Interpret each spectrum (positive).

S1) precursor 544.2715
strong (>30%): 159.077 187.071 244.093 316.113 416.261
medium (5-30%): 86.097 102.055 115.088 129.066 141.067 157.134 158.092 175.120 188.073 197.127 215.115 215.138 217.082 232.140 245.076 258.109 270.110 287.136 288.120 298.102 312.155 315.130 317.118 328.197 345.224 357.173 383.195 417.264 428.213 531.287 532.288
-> Fragments with one fitting formula: 115.088 C5H11N2O+, 102.055 C4H8NO2+, 86.097 C5H12N+. Possible markers: 86.097 (leucine or isoleucine immonium). No confident formula. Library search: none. Elutes at 206 s.

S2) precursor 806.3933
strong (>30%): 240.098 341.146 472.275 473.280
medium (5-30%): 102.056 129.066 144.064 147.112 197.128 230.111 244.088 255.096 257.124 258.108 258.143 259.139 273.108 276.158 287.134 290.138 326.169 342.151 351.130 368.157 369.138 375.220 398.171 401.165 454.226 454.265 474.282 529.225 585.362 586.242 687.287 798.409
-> Fragments with one fitting formula: 102.056 C4H8NO2+. No confident formula. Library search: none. Elutes at 213 s.

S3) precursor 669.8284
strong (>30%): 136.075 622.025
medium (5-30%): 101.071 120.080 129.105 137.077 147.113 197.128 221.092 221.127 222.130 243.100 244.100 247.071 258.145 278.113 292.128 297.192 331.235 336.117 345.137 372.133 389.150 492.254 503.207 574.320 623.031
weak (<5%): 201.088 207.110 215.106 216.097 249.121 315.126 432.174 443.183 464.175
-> Fragments with one fitting formula: 147.113 C6H15N2O2+, 101.071 C4H9N2O+. No confident formula. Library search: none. Elutes at 210 s.

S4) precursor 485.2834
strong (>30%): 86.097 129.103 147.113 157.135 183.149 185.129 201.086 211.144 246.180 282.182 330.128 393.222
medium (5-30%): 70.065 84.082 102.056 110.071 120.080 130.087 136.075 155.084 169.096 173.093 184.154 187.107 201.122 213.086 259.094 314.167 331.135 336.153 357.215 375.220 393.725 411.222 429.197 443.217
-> Fragments with one fitting formula: 147.113 C6H15N2O2+, 102.056 C4H8NO2+, 86.097 C5H12N+, 84.082 C5H10N+, 70.065 C4H8N+. Possible markers: 86.097 (leucine or isoleucine immonium), 84.082 (lysine or pipecolate immonium), 70.065 (proline immonium). No confident formula. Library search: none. Elutes at 214 s.

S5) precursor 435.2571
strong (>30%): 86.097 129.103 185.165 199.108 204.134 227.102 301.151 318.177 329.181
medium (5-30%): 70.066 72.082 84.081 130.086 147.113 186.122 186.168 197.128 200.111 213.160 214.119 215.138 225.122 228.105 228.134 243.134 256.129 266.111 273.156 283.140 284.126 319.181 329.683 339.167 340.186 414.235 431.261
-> Fragments with one fitting formula: 147.113 C6H15N2O2+, 86.097 C5H12N+, 84.081 C5H10N+, 72.082 C4H10N+, 70.066 C4H8N+. Possible markers: 86.097 (leucine or isoleucine immonium), 84.081 (lysine or pipecolate immonium), 70.066 (proline immonium). No confident formula. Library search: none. Elutes at 204 s.

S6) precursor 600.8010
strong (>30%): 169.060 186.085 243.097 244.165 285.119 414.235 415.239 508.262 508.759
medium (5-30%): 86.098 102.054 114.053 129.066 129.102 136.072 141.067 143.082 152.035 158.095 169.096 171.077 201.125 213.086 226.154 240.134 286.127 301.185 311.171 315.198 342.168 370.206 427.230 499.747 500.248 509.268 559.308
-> Fragments with one fitting formula: 86.098 C5H12N+. No confident formula. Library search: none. Elutes at 204 s.

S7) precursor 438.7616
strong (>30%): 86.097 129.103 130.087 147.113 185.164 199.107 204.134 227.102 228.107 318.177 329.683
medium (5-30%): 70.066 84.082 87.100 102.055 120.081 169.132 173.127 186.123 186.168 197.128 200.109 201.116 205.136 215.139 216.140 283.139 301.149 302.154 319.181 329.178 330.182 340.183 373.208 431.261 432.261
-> Fragments with one fitting formula: 102.055 C4H8NO2+, 86.097 C5H12N+, 84.082 C5H10N+, 70.066 C4H8N+. Possible markers: 86.097 (leucine or isoleucine immonium), 84.082 (lysine or pipecolate immonium), 70.066 (proline immonium). No confident formula. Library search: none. Elutes at 205 s.

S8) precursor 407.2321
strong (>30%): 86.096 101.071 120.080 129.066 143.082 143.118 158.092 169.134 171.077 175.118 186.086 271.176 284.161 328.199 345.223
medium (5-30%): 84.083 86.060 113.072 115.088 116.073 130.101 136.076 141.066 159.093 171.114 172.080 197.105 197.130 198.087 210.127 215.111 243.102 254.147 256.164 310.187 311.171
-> Fragments with one fitting formula: 115.088 C5H11N2O+, 113.072 C5H9N2O+, 101.071 C4H9N2O+, 86.096 C5H12N+, 86.060 C4H8NO+. Possible markers: 86.096 (leucine or isoleucine immonium). No confident formula. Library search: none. Elutes at 201 s.

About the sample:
Source given for the study: food metagenome
MS platform: maXis
Sample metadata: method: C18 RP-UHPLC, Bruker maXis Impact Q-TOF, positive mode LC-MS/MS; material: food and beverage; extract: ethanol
Title: Global Foodomics dataset 3500
